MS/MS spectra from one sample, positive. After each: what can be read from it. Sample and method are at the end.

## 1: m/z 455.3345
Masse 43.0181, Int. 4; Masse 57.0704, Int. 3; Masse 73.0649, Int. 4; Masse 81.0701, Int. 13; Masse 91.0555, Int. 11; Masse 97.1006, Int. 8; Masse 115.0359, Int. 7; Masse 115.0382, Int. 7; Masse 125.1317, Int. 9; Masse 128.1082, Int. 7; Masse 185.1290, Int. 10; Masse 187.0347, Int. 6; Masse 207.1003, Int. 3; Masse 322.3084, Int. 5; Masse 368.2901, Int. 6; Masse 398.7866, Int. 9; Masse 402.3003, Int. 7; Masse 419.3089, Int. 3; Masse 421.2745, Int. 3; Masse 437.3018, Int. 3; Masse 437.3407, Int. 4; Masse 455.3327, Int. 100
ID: Ion formula C24H48NaO6+; adduct and structure open. This ion alone may not settle the call.

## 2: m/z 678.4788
Masse 45.0334, Int. 48 C2H5O+; Masse 57.0696, Int. 14 C4H9+; Masse 85.1008, Int. 11 C6H13+; Masse 87.0428, Int. 14; Masse 89.0595, Int. 82 C4H9O2+; Masse 90.0624, Int. 11; Masse 95.0849, Int. 28 C7H11+; Masse 121.0652, Int. 15 C8H9O+; Masse 123.0795, Int. 8 C8H11O+; Masse 133.0862, Int. 46 C6H13O3+; Masse 184.0745, Int. 10; Masse 247.2048, Int. 12 C17H27O+; Masse 282.2738, Int. 11; Masse 335.2528, Int. 17; Masse 537.4863, Int. 34 C34H65O4+; Masse 625.0215, Int. 16; Masse 626.3620, Int. 7; Masse 643.4382, Int. 8; Masse 661.4478, Int. 22; Masse 661.4598, Int. 8; Masse 667.0851, Int. 12; Masse 678.4758, Int. 100 precursor
ID: Ion C35H68NO11+, likely [M+NH4]+ of C35H64O11; structure open. Class: Phenol ethers. Estimated probability 0.75.
Structure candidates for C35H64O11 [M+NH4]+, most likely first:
CCCCCCCCCc1ccc(OCCOCCOCCOCCOCCOCCOCCOCCOCCOCCO)cc1: 0.38
CCCCCCCCCc1ccccc1OCCOCCOCCOCCOCCOCCOCCOCCOCCOCCO: 0.03
something else: 0.59

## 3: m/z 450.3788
Masse 45.0338, Int. 26 C2H5O+; Masse 57.0336, Int. 100 C3H5O+; Masse 71.0848, Int. 15 C5H11+; Masse 75.0438, Int. 50 C3H7O2+; Masse 81.0689, Int. 15 C6H9+; Masse 83.0855, Int. 21 C6H11+; Masse 85.1017, Int. 15 C6H13+; Masse 85.1034, Int. 14; Masse 95.0851, Int. 41 C7H11+; Masse 97.1020, Int. 39 C7H13+; Masse 101.0589, Int. 17 C5H9O2+; Masse 109.1005, Int. 23 C8H13+; Masse 109.1020, Int. 14 C8H13+; Masse 110.0809, Int. 36; Masse 111.1156, Int. 14; Masse 125.1314, Int. 14; Masse 137.1336, Int. 23; Masse 193.1961, Int. 18 C14H25+; Masse 249.2578, Int. 57; Masse 251.2749, Int. 14; Masse 267.2713, Int. 26; Masse 341.3052, Int. 38 C21H41O3+
ID: Ion C24H52NO6+, likely [M+NH4]+ of C24H48O6; structure open. Estimated probability 0.90.
